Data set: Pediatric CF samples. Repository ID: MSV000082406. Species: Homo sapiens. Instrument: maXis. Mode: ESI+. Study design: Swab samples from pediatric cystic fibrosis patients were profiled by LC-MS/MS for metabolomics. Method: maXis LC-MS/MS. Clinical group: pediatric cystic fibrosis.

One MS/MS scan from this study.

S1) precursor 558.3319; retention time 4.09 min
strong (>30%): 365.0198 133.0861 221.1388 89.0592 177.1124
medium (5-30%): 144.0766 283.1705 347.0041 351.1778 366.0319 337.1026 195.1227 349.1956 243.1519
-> Fragments with one fitting formula: 133.0861 C6H13O3+, 89.0592 C4H9O2+. No confident formula. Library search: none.
